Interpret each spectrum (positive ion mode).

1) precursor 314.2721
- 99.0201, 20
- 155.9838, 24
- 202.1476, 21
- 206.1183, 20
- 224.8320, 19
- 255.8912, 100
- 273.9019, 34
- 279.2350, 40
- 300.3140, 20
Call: Tentative composition C18H36NO3+. Retention time: 2.3 min.

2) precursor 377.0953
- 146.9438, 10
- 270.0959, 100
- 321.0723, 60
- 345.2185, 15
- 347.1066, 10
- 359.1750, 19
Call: Reads as calcium adduct ion (CaC17H21O7+). This scan alone may not settle the call. Retention time: 1.9 min.

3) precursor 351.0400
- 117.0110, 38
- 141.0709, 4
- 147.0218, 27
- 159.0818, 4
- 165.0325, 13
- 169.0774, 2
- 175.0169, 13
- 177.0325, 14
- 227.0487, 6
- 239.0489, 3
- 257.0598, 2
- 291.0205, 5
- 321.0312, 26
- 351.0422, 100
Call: Reads as calcium adduct ion (CaC14H15O8+). Retention time: 2.9 min.

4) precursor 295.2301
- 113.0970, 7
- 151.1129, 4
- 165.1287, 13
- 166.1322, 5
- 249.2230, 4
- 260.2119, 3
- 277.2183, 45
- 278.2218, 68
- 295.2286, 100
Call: Ion C18H31O3+, likely [M+H]+ of C18H30O3; structure open. Retention time: 3.0 min.

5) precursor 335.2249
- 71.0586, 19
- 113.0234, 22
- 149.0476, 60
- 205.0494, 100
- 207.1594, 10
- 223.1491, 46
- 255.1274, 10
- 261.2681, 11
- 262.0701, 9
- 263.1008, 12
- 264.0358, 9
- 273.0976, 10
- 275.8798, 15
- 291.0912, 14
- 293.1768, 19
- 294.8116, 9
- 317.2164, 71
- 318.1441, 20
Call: Tentative composition C20H31O4+. Much of the strong signal is not assigned to this ion. Retention time: 0.1 min.

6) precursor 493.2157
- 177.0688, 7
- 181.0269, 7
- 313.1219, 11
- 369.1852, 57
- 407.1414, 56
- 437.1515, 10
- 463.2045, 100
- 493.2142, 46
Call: Mass differences fit CH2O to 463.2045. Ranked ion formulas (unconfirmed): C27H35NaO5P+ (score 0.12, explains 84%). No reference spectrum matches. Retention time: 3.8 min.

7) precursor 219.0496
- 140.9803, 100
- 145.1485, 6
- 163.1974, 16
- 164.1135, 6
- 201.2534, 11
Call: Tentative composition C6H12NaO7+. Retention time: 2.5 min.
Chance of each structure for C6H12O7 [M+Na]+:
  Gluconic acid, O=C(O)C(O)C(O)C(O)C(O)CO, p=0.30
  other, p=0.70

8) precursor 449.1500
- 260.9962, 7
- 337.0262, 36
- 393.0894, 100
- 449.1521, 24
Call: Ranked ion formulas (unconfirmed): C21H26N2O7P+ (score 0.14, explains 61%). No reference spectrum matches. Retention time: 0.3 min.

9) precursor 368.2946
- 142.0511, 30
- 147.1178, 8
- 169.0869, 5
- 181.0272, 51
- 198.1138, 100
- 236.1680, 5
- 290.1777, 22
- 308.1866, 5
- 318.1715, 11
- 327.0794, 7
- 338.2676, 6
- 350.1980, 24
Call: By mass alone: 147.1178 C11H15+, 142.0511 C6H8NO3+. No formula scored well. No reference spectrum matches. Retention time: 1.6 min.

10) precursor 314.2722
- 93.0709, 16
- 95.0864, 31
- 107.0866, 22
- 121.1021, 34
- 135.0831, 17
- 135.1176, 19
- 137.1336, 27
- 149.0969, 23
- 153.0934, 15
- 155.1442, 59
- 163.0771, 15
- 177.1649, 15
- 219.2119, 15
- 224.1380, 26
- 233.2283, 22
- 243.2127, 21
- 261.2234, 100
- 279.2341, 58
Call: Ion C18H36NO3+, likely [M+NH4]+ of C18H32O3; structure open. Retention time: 7.0 min.
Peak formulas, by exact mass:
  279.2341 = C18H31O2+ loss of H2O + NH3
  261.2234 = C18H29O+ loss of 2 H2O + NH3
  243.2127 = C18H27+ loss of H9NO3
  233.2283 = C17H29+ loss of CH7NO3
  219.2119 = C16H27+ loss of C2H9NO3
  155.1442 = C10H19O+
  149.0969 = C10H13O+
  137.1336 = C10H17+
  135.1176 = C10H15+
  121.1021 = C9H13+
  107.0866 = C8H11+
  95.0864 = C7H11+
  93.0709 = C7H9+

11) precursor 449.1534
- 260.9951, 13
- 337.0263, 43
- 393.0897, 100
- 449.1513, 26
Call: Tentative composition C19H31O8P2+. This scan alone may not settle the call. Retention time: 2.4 min.
Peak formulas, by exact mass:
  449.1513 = C19H31O8P2+ (precursor)
  393.0897 = C15H23O8P2+ loss of C4H8
  337.0263 = C11H15O8P2+
  260.9951 = C5H11O8P2+
Chance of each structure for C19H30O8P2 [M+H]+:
  CC(C)(C)c1ccc(OP2(=O)OCC3(COP(=O)(O)OC3)CO2)c(C(C)(C)C)c1, p=0.32
  other, p=0.68

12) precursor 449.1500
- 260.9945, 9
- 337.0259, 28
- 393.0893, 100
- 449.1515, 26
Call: Ranked ion formulas (unconfirmed): C21H26N2O7P+ (score 0.09, explains 69%). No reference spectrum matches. Retention time: 1.4 min.

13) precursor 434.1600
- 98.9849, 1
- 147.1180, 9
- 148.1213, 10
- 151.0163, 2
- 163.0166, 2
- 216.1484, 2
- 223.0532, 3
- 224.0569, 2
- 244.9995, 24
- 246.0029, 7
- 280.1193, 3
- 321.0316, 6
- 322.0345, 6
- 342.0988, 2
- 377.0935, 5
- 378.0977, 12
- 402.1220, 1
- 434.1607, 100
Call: Mass differences fit C4H8 to 378.0977. By mass alone: 147.1180 C11H15+. No formula scored well. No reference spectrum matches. Retention time: 5.7 min.

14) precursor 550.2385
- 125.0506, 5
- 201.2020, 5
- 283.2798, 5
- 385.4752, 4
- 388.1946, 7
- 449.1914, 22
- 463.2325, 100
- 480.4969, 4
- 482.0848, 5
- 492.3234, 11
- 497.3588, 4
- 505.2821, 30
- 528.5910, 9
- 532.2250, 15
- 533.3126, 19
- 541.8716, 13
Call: Ranked ion formulas (unconfirmed): C33H32N3O5+ (score 0.35, explains 27%). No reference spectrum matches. Retention time: 2.5 min.

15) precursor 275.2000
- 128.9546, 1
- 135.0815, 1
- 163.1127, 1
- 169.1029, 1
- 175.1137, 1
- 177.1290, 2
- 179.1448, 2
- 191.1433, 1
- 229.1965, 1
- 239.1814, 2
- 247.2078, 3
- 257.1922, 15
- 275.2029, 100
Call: Tentative composition C18H27O2+. Retention time: 0.6 min.
Peak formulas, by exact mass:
  275.2029 = C18H27O2+ (precursor)
  257.1922 = C18H25O+ loss of H2O
  247.2078 = C17H27O+ loss of CO
  239.1814 = C18H23+ loss of 2 H2O
  229.1965 = C17H25+ loss of CH2O2
  179.1448 = C12H19O+ loss of C6H8O
  177.1290 = C12H17O+ loss of C6H10O
  175.1137 = C12H15O+
  163.1127 = C11H15O+
  135.0815 = C9H11O+
Chance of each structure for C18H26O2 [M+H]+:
  Nandrolone, CC12CCC3C4CCC(=O)C=C4CCC3C1CCC2O, p=0.10
  CC12CCC3C4=CC(=O)CCC4CCC3C1CCC2O, p=0.07
  other, p=0.83

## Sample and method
Species: Mus musculus
Mass spectrometer: LTQ Orbitrap Velos
Study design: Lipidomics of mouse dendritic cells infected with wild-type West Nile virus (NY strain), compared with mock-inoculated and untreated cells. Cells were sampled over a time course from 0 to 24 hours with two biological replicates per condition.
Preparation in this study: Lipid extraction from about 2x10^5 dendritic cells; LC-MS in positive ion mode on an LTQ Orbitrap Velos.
This injection: treatment: West Nile virus wild type (WNV-NY); time: 24 h; method: lipidomics, positive mode, LTQ Orbitrap Velos; material: dendritic cells
Data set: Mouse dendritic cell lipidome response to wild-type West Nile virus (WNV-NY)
Tags: omics, proteomics, West Nile virus
MassIVE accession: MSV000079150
